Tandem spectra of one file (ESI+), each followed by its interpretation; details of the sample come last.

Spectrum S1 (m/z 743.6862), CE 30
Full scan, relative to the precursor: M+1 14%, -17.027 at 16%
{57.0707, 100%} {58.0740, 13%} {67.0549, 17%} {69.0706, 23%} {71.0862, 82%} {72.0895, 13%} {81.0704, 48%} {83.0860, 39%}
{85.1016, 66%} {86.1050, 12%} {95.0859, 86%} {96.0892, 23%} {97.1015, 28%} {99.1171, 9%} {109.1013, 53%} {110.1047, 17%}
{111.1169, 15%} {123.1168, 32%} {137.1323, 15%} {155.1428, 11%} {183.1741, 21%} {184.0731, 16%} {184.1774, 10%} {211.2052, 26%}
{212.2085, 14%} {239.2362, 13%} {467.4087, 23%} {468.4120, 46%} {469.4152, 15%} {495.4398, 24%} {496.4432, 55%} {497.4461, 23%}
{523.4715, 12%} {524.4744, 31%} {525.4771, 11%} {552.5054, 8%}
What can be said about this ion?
By mass alone: 137.1323 C10H17+, 111.1169 C8H15+, 109.1013 C8H13+, 99.1171 C7H15+, 97.1015 C7H13+, 95.0859 C7H11+, 85.1016 C6H13+, 83.0860 C6H11+, 81.0704 C6H9+, 71.0862 C5H11+, 69.0706 C5H9+, 67.0549 C5H7+. Eluted at 20.3 min.

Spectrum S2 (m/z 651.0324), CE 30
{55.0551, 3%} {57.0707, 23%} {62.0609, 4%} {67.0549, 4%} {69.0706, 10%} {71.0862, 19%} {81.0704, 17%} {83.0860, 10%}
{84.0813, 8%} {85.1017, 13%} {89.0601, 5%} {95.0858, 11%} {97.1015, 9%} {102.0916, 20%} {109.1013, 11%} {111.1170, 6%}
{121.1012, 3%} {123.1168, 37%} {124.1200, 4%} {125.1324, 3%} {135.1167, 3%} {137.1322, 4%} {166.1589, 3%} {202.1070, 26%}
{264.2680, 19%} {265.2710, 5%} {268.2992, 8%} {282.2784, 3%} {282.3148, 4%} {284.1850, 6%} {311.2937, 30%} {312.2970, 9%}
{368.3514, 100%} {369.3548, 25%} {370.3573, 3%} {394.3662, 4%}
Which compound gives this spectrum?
By mass alone: 111.1170 C8H15+, 109.1013 C8H13+, 102.0916 C5H12NO+, 97.1015 C7H13+, 95.0858 C7H11+, 89.0601 C4H9O2+, 85.1017 C6H13+, 84.0813 C5H10N+, 83.0860 C6H11+, 81.0704 C6H9+, 71.0862 C5H11+, 69.0706 C5H9+. The spectrum may be mixed. Eluted at 20.2 min.

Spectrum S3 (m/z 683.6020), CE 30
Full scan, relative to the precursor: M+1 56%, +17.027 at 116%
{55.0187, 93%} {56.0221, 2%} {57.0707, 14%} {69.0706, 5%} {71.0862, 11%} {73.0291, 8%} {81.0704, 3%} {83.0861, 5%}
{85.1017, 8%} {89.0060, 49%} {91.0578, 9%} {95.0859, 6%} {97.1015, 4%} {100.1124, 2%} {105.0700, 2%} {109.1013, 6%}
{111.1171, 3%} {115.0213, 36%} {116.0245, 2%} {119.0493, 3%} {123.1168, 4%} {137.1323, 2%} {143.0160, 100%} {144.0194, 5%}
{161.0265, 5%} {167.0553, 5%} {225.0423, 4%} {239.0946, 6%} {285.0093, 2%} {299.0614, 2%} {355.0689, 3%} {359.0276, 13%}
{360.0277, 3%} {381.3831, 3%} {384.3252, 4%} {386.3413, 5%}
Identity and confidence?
By mass alone: 109.1013 C8H13+, 95.0859 C7H11+, 85.1017 C6H13+, 83.0861 C6H11+, 73.0291 C3H5O2+, 71.0862 C5H11+, 69.0706 C5H9+. Eluted at 20.3 min.

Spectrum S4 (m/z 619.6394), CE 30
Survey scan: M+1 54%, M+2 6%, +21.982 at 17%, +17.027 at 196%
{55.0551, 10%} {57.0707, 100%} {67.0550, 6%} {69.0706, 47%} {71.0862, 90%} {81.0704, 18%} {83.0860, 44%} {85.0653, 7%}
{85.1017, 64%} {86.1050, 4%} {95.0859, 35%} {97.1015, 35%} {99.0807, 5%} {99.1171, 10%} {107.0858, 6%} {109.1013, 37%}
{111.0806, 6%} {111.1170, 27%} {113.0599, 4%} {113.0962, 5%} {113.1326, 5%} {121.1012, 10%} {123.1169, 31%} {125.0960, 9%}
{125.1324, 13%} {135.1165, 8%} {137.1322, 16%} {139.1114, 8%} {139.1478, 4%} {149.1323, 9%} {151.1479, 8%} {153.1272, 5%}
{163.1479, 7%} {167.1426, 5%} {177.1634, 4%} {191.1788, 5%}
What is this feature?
By mass alone: 163.1479 C12H19+, 151.1479 C11H19+, 149.1323 C11H17+, 137.1322 C10H17+, 135.1165 C10H15+, 125.1324 C9H17+, 125.0960 C8H13O+, 121.1012 C9H13+, 113.0962 C7H13O+, 111.1170 C8H15+, 111.0806 C7H11O+, 109.1013 C8H13+, 107.0858 C8H11+, 99.1171 C7H15+, 99.0807 C6H11O+, 97.1015 C7H13+, 95.0859 C7H11+, 85.1017 C6H13+, 85.0653 C5H9O+, 83.0860 C6H11+, 81.0704 C6H9+, 71.0862 C5H11+, 69.0706 C5H9+. Eluted at 20.2 min.

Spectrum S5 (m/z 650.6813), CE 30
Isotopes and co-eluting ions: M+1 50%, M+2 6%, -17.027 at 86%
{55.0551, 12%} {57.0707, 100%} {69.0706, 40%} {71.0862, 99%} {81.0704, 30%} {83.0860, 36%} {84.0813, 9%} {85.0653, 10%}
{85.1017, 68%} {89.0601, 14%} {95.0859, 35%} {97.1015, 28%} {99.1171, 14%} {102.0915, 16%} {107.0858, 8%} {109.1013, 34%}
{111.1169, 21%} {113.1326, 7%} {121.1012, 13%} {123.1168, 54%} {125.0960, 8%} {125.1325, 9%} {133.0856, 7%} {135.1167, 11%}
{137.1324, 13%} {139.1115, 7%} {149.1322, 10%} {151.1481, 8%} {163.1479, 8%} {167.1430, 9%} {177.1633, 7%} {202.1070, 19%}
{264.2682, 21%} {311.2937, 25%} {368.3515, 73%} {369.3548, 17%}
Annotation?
By mass alone: 167.1430 C11H19O+, 163.1479 C12H19+, 151.1481 C11H19+, 149.1322 C11H17+, 137.1324 C10H17+, 135.1167 C10H15+, 125.1325 C9H17+, 125.0960 C8H13O+, 121.1012 C9H13+, 113.1326 C8H17+, 111.1169 C8H15+, 109.1013 C8H13+, 107.0858 C8H11+, 102.0915 C5H12NO+, 99.1171 C7H15+, 97.1015 C7H13+, 95.0859 C7H11+, 89.0601 C4H9O2+, 85.1017 C6H13+, 85.0653 C5H9O+, 84.0813 C5H10N+, 83.0860 C6H11+, 81.0704 C6H9+, 71.0862 C5H11+, 69.0706 C5H9+. Eluted at 20.3 min.

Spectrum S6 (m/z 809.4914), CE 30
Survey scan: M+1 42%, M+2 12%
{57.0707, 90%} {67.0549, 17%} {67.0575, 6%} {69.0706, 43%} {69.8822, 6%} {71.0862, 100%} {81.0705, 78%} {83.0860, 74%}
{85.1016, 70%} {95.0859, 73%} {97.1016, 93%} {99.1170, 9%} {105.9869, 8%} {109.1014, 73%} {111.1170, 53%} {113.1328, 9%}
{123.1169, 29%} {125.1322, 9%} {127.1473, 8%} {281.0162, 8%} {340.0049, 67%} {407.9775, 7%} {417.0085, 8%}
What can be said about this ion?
By mass alone: 125.1322 C9H17+, 113.1328 C8H17+, 111.1170 C8H15+, 109.1014 C8H13+, 99.1170 C7H15+, 97.1016 C7H13+, 95.0859 C7H11+, 85.1016 C6H13+, 83.0860 C6H11+, 81.0705 C6H9+, 71.0862 C5H11+, 69.0706 C5H9+, 67.0549 C5H7+. Eluted at 20.2 min.

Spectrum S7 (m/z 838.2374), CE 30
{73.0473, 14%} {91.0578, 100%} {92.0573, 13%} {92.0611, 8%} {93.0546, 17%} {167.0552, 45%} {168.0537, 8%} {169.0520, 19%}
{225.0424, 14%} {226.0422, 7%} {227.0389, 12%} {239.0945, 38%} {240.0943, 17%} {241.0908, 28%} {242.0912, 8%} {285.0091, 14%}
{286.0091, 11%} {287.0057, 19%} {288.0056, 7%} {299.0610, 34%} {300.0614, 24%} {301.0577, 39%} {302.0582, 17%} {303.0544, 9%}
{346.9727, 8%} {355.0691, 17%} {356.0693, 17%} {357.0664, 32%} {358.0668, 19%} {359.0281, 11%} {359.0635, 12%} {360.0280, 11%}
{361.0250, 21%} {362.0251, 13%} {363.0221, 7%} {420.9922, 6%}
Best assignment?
By mass alone: 93.0546 C3H9O3+. The spectrum may be mixed. Eluted at 20.2 min.

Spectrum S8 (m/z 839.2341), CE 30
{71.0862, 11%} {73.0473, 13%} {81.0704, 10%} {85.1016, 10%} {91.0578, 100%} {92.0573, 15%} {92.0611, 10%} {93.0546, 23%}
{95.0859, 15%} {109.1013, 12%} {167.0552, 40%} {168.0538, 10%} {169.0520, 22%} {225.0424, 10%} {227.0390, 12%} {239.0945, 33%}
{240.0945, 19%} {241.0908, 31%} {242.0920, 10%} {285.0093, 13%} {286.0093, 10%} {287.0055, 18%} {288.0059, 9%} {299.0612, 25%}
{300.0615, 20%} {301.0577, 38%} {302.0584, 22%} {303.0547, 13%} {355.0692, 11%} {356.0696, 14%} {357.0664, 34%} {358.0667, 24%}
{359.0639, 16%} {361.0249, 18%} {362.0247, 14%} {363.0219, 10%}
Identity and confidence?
By mass alone: 109.1013 C8H13+, 95.0859 C7H11+, 93.0546 C3H9O3+, 85.1016 C6H13+, 81.0704 C6H9+, 71.0862 C5H11+. The spectrum may be mixed. Eluted at 20.2 min.

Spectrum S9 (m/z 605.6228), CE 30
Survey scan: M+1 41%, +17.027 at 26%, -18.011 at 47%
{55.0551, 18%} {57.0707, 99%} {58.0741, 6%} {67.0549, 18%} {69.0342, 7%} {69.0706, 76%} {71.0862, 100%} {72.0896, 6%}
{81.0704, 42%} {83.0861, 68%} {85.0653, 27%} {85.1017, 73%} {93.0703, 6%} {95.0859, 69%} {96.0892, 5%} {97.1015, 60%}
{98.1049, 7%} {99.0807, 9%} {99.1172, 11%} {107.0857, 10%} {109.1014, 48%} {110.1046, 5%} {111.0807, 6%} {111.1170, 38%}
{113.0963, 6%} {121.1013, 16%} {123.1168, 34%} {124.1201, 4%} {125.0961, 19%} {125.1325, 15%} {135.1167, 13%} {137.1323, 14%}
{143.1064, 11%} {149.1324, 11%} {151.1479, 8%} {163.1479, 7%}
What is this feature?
By mass alone: 163.1479 C12H19+, 151.1479 C11H19+, 149.1324 C11H17+, 137.1323 C10H17+, 135.1167 C10H15+, 125.1325 C9H17+, 125.0961 C8H13O+, 121.1013 C9H13+, 113.0963 C7H13O+, 111.1170 C8H15+, 111.0807 C7H11O+, 109.1014 C8H13+, 107.0857 C8H11+, 99.1172 C7H15+, 99.0807 C6H11O+, 97.1015 C7H13+, 95.0859 C7H11+, 93.0703 C7H9+, 85.1017 C6H13+, 85.0653 C5H9O+, 83.0861 C6H11+, 81.0704 C6H9+, 71.0862 C5H11+, 69.0706 C5H9+, 69.0342 C4H5O+, 67.0549 C5H7+. Eluted at 20.2 min.

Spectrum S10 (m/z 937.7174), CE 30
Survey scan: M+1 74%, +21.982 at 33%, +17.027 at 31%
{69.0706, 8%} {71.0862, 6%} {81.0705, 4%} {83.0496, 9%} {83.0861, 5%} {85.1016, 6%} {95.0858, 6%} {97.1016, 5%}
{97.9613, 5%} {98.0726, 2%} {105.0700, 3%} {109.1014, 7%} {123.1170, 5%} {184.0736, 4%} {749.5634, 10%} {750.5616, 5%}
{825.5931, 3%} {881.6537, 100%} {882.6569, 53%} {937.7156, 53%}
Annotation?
By mass alone: 109.1014 C8H13+, 97.1016 C7H13+, 95.0858 C7H11+, 85.1016 C6H13+, 83.0861 C6H11+, 83.0496 C5H7O+, 71.0862 C5H11+, 69.0706 C5H9+. Eluted at 20.2 min.

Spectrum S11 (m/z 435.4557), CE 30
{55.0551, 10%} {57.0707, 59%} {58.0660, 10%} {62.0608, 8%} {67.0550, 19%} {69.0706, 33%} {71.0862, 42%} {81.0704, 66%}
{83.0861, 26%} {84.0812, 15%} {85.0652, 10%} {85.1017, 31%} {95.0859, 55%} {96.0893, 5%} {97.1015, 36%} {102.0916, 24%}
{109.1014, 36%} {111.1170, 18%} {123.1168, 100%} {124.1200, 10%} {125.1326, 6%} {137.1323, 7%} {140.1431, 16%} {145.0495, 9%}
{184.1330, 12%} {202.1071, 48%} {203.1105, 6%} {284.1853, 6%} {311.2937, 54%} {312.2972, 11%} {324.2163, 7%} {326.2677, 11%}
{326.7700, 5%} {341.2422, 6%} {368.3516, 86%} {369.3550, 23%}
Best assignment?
By mass alone: 140.1431 C9H18N+, 137.1323 C10H17+, 125.1326 C9H17+, 111.1170 C8H15+, 109.1014 C8H13+, 102.0916 C5H12NO+, 97.1015 C7H13+, 95.0859 C7H11+, 85.1017 C6H13+, 85.0652 C5H9O+, 84.0812 C5H10N+, 83.0861 C6H11+, 81.0704 C6H9+, 71.0862 C5H11+, 69.0706 C5H9+, 67.0550 C5H7+, 62.0608 C2H8NO+. The spectrum may be mixed. Eluted at 20.2 min.

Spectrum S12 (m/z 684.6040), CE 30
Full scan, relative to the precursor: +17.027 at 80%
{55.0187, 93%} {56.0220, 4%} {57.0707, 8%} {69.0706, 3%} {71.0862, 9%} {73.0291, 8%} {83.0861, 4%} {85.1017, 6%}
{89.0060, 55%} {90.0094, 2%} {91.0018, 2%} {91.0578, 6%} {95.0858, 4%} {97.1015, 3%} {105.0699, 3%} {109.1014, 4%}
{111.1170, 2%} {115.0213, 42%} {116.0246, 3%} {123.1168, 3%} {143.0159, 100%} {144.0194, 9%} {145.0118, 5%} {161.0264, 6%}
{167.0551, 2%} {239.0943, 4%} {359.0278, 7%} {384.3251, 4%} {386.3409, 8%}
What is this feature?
By mass alone: 85.1017 C6H13+, 73.0291 C3H5O2+, 71.0862 C5H11+. Eluted at 20.3 min.

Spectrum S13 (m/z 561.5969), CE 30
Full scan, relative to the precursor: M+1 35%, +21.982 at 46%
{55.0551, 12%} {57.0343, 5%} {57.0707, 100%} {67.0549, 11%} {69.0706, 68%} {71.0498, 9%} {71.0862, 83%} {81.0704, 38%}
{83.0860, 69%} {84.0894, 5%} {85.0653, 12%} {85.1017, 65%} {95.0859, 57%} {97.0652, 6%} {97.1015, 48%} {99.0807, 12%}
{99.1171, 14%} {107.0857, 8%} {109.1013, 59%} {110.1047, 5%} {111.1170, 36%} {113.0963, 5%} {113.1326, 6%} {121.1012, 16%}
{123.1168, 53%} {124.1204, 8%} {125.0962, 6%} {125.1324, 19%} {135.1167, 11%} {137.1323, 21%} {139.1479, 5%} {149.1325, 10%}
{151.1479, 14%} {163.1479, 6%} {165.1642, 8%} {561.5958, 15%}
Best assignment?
By mass alone: 165.1642 C12H21+, 163.1479 C12H19+, 151.1479 C11H19+, 149.1325 C11H17+, 139.1479 C10H19+, 137.1323 C10H17+, 135.1167 C10H15+, 125.1324 C9H17+, 125.0962 C8H13O+, 121.1012 C9H13+, 113.1326 C8H17+, 113.0963 C7H13O+, 111.1170 C8H15+, 109.1013 C8H13+, 107.0857 C8H11+, 99.1171 C7H15+, 99.0807 C6H11O+, 97.1015 C7H13+, 97.0652 C6H9O+, 95.0859 C7H11+, 85.1017 C6H13+, 85.0653 C5H9O+, 83.0860 C6H11+, 81.0704 C6H9+, 71.0862 C5H11+, 71.0498 C4H7O+, 69.0706 C5H9+, 67.0549 C5H7+. Eluted at 20.2 min.

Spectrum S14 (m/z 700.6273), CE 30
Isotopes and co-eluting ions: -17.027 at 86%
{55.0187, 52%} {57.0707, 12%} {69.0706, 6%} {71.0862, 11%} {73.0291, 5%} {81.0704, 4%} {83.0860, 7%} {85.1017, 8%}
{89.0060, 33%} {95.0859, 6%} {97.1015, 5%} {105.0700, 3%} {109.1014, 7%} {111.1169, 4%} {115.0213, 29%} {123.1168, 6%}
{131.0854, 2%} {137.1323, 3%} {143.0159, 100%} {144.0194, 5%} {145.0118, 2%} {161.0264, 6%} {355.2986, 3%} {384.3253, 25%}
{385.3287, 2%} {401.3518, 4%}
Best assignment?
By mass alone: 109.1014 C8H13+, 97.1015 C7H13+, 95.0859 C7H11+, 85.1017 C6H13+, 83.0860 C6H11+, 73.0291 C3H5O2+, 71.0862 C5H11+, 69.0706 C5H9+. Eluted at 20.3 min.

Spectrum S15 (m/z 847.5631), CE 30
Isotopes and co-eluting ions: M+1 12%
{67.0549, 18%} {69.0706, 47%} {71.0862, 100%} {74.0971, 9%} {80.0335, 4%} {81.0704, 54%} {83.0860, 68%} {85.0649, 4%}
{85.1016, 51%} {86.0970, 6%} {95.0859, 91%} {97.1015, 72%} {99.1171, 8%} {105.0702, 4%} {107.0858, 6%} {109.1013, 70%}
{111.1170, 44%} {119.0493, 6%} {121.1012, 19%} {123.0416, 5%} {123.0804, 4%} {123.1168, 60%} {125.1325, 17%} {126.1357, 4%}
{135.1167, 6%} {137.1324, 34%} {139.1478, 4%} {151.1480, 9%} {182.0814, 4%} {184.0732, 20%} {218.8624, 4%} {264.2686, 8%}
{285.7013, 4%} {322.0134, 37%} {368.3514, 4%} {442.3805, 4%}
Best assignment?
By mass alone: 151.1480 C11H19+, 137.1324 C10H17+, 135.1167 C10H15+, 125.1325 C9H17+, 121.1012 C9H13+, 111.1170 C8H15+, 109.1013 C8H13+, 107.0858 C8H11+, 99.1171 C7H15+, 97.1015 C7H13+, 95.0859 C7H11+, 86.0970 C5H12N+, 85.1016 C6H13+, 83.0860 C6H11+, 81.0704 C6H9+, 74.0971 C4H12N+, 71.0862 C5H11+, 69.0706 C5H9+, 67.0549 C5H7+. Eluted at 20.2 min.

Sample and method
Species: Cricetulus griseus
Mass spectrometer: Thermo Q Exactive Orbitrap
Sample metadata: material: Golgi membrane from CHO cells; extract: acidified chloroform/methanol (1:2); Golgi membrane sample; chromatography: Reversed phase; ACQUITY BEH C8 column (2.1 × 100 mm, 1.7 µm)
Title: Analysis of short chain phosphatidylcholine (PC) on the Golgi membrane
